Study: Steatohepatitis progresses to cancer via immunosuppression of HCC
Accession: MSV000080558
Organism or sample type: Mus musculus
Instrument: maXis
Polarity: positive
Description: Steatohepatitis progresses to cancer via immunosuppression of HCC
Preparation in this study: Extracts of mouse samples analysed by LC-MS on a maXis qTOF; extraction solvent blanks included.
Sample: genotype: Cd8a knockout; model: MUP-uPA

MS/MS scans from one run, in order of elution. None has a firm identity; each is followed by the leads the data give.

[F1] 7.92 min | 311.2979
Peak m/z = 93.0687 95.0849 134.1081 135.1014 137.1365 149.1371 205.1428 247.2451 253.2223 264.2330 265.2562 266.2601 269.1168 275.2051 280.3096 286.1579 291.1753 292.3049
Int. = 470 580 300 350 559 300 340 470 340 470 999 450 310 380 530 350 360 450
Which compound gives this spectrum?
Best ion formula, uncertain: C20H39O2+. A better scan would help confirm this.

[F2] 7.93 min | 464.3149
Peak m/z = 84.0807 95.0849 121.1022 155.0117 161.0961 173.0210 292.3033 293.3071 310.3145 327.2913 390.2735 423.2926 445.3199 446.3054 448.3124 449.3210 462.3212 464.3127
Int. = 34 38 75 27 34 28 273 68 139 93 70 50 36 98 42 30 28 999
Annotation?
Best ion formula, uncertain: C23H47NO6P+.

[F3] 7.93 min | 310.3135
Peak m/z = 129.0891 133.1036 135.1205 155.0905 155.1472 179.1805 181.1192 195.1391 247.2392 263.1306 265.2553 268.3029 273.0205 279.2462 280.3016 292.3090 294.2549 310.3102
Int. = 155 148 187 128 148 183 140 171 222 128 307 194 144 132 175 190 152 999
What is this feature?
Best ion formula, uncertain: C20H40NO+. A better scan would help confirm this. Much of the strong signal is not assigned to this ion.

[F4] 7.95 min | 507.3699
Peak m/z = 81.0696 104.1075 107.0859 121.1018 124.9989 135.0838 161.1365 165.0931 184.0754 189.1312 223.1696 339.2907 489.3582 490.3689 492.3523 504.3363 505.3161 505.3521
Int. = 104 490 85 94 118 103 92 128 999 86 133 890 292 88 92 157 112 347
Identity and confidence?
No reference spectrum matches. No formula scored well. Precursor loses H2O to 489.3582. Fragments with one fitting formula: 121.1018 C9H13+, 107.0859 C8H11+, 104.1075 C5H14NO+. Often a marker: 104.1075 (choline); isomers are possible.

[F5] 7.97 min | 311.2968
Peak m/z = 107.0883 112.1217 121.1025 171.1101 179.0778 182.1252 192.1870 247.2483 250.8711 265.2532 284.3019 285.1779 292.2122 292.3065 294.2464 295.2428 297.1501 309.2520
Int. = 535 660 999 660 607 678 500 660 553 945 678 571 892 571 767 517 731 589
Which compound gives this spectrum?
Best ion formula, uncertain: C20H39O2+. A better scan would help confirm this.

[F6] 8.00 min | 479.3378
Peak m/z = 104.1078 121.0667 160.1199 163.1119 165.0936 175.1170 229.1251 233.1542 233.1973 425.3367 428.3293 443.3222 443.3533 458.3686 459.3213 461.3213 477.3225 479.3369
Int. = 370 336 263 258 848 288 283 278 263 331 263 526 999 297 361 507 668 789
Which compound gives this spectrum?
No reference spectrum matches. No formula scored well. Fragments with one fitting formula: 104.1078 C5H14NO+. Often a marker: 104.1078 (choline); isomers are possible.

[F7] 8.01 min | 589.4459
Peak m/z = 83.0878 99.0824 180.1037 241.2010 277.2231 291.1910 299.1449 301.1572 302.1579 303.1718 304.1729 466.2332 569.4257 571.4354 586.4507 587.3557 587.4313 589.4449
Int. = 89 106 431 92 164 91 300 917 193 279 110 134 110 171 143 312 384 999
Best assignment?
The ion is C36H61O6+. This ion alone may not settle the call.

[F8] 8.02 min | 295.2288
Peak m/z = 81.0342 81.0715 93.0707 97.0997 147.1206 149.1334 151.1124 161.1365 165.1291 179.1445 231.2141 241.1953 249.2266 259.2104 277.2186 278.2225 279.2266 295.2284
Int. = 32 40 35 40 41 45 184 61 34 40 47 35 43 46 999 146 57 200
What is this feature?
Probably FA 18:3;O, C18H30O3, as [M+H]+. Confidence 0.73.
Annotated peaks: 81.0715 = C6H9+; 149.1334 = C11H17+ (C7H14O3 lost); 151.1124 = C10H15O+ (C8H16O2 lost); 277.2186 = C18H29O2+ (H2O lost); 295.2284 = C18H31O3+ precursor

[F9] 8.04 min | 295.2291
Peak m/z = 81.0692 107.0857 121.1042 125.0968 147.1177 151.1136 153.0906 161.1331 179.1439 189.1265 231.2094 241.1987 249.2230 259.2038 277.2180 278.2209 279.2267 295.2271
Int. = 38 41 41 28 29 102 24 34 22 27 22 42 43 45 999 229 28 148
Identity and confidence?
Probably FA 18:3;O, C18H30O3, as [M+H]+. Confidence 0.74.
Annotated peaks: 107.0857 = C8H11+ (C10H20O3 lost); 249.2230 = C17H29O+ (CH2O2 lost); 259.2038 = C18H27O+ (2 H2O lost); 277.2180 = C18H29O2+ (H2O lost); 295.2271 = C18H31O3+ precursor

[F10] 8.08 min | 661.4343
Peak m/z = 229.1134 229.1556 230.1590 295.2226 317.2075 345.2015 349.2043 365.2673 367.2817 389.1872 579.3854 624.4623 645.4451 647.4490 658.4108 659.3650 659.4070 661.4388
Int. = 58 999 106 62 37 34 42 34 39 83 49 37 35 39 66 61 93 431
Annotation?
Best ion formula, uncertain: C36H61N4O5S+. A better scan would help confirm this. Confidence 0.73.
Annotated peaks: 229.1556 = C11H21N2O3+; 661.4388 = C36H61N4O5S+ precursor

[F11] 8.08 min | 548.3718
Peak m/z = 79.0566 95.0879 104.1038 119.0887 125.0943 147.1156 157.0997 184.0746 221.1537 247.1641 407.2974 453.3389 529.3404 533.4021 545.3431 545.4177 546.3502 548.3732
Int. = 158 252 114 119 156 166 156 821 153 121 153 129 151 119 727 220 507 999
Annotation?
Tentatively the lipid LPC 20:2 (C28H54NO7P, [M+H]+).

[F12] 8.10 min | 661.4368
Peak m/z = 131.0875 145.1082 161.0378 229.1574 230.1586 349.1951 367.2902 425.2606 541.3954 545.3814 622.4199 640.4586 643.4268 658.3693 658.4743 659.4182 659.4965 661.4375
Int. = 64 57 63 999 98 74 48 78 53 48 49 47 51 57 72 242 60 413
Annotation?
Best ion formula, uncertain: C36H61N4O5S+. A better scan would help confirm this. Confidence 0.77.
Annotated peaks: 131.0875 = C7H15S+; 145.1082 = C5H13N4O+; 229.1574 = C16H21O+; 622.4199 = C34H60N3O5S+ (C2HN lost); 643.4268 = C36H59N4O4S+ (H2O lost); 661.4375 = C36H61N4O5S+ precursor

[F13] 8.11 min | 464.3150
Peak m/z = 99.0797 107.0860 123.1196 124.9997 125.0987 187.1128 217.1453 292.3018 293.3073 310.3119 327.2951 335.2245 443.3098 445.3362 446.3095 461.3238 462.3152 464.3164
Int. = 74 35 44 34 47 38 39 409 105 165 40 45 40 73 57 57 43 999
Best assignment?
Best ion formula, uncertain: C23H47NO6P+. Confidence 0.80.
Annotated peaks: 99.0797 = C6H11O+; 107.0860 = C8H11+; 124.9997 = C2H6O4P+; 187.1128 = C13H15O+; 292.3018 = C20H38N+ (C3H9O6P lost); 310.3119 = C20H40NO+ (C3H7O5P lost); 464.3164 = C23H47NO6P+ precursor

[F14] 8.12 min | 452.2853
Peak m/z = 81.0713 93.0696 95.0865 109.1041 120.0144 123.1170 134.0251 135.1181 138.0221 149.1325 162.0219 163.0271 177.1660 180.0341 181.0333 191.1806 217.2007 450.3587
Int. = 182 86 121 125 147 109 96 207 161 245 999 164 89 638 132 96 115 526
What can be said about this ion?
Tentatively CC(=O)NC(CS(=O)CC=C(C)CCC=C(C)CCC=C(C)CCC=C(C)C)C(=O)O (C25H41NO4S, [M+H]+). Confidence 0.50.
Annotated peaks: 81.0713 = C6H9+; 93.0696 = C7H9+; 95.0865 = C7H11+; 123.1170 = C9H15+; 134.0251 = C7H4NO2+; 135.1181 = C10H15+; 138.0221 = C3H8NO3S+; 149.1325 = C11H17+; 162.0219 = C5H8NO3S+; 180.0341 = C5H10NO4S+; 181.0333 = C9H9O2S+; 191.1806 = C14H23+
Candidates for C25H41NO4S [M+H]+, with the chance of each: 50% CC(=O)NC(CS(=O)CC=C(C)CCC=C(C)CCC=C(C)CCC=C(C)C)C(=O)O; 50% not listed

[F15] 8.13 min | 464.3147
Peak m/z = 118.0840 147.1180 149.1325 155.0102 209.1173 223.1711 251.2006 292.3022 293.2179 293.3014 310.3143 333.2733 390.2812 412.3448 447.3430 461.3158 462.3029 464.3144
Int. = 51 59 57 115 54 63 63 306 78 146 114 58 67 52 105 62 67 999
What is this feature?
The ion is C23H47NO6P+. A better scan would help confirm this.

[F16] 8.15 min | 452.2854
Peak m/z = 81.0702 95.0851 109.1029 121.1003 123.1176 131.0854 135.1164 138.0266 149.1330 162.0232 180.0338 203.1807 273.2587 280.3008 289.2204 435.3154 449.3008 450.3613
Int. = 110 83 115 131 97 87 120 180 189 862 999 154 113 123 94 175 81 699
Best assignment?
Tentatively CC(=O)NC(CS(=O)CC=C(C)CCC=C(C)CCC=C(C)CCC=C(C)C)C(=O)O (C25H41NO4S, [M+H]+). Confidence 0.51.
Annotated peaks: 81.0702 = C6H9+; 95.0851 = C7H11+; 121.1003 = C9H13+; 123.1176 = C9H15+; 131.0854 = C10H11+; 135.1164 = C10H15+; 149.1330 = C11H17+; 162.0232 = C5H8NO3S+; 180.0338 = C5H10NO4S+; 280.3008 = C19H38N+ (C6H4O4S lost); 289.2204 = C16H33O2S+ (C9H9NO2 lost)
Candidates for C25H41NO4S [M+H]+, with the chance of each: 51% CC(=O)NC(CS(=O)CC=C(C)CCC=C(C)CCC=C(C)CCC=C(C)C)C(=O)O; 49% not listed

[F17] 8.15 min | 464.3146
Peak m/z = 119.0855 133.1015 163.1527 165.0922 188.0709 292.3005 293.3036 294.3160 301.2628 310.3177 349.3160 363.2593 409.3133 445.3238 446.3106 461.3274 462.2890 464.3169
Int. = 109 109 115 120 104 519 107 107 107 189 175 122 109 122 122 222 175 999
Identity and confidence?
The ion is C23H47NO6P+. A better scan would help confirm this.

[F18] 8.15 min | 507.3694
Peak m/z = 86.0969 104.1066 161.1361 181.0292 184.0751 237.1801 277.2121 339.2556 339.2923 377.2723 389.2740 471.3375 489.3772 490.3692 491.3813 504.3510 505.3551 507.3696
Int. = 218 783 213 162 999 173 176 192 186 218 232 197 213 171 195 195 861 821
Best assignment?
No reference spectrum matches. No formula scored well. Fragments with one fitting formula: 104.1066 C5H14NO+, 86.0969 C5H12N+. Often a marker: 104.1066 (choline); isomers are possible.

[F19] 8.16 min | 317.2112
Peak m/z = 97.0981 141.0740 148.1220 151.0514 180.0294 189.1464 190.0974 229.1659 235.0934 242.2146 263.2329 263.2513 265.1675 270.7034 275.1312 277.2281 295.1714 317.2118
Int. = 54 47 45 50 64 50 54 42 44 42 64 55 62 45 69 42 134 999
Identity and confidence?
Best ion formula, uncertain: C20H29O3+. A better scan would help confirm this.

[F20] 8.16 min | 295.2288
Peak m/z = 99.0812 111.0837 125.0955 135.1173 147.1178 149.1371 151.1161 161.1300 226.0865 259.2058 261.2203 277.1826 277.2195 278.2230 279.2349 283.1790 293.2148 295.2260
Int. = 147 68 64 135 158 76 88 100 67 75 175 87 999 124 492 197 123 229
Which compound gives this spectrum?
Best ion formula, uncertain: C18H31O3+.

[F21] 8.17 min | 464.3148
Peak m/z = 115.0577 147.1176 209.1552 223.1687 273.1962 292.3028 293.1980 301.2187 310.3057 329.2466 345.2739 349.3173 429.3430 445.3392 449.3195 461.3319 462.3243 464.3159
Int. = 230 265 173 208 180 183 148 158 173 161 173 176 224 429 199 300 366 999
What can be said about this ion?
The ion is C23H47NO6P+. A better scan would help confirm this.

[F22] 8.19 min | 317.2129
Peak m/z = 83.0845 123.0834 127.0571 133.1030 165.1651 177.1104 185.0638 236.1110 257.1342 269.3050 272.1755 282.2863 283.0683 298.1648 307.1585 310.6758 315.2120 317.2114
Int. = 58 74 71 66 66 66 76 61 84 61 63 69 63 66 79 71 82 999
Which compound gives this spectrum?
Best ion formula, uncertain: C20H29O3+. A better scan would help confirm this.

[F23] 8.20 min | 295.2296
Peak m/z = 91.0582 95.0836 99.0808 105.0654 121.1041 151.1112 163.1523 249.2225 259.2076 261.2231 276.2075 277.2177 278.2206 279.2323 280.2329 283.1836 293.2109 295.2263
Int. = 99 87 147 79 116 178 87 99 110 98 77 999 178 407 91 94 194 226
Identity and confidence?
Best ion formula, uncertain: C18H31O3+. Class: Fatty Acyls. Confidence 0.86.
Annotated peaks: 99.0808 = C6H11O+ (C12H20O2 lost); 151.1112 = C10H15O+ (C8H16O2 lost); 249.2225 = C17H29O+ (CH2O2 lost); 259.2076 = C18H27O+ (2 H2O lost); 277.2177 = C18H29O2+ (H2O lost); 295.2263 = C18H31O3+ precursor

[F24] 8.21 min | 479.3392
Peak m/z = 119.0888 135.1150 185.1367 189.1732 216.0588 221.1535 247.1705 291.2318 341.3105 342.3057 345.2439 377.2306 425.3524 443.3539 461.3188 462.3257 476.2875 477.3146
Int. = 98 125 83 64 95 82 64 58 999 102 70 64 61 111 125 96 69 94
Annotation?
Best ion formula, uncertain: C28H47O6+. A better scan would help confirm this. Much of the strong signal is not assigned to this ion.

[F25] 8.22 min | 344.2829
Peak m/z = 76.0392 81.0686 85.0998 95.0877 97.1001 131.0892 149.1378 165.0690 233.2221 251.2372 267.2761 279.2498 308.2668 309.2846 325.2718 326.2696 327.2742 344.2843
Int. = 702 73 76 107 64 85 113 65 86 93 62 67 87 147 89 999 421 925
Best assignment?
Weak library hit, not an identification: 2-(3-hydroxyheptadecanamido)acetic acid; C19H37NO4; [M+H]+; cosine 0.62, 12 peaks. Ranked ion formulas (unconfirmed): C19H38NO4+ 0.80. The first would be C19H37NO4 as [M+H]+. Under C19H38NO4+: fragment formulas: 326.2696 C19H36NO3+, 251.2372 C17H31O+, 97.1001 C7H13+, 85.0998 C6H13+, 81.0686 C6H9+, 76.0392 C2H6NO2+. Precursor loses H2O to 326.2696.
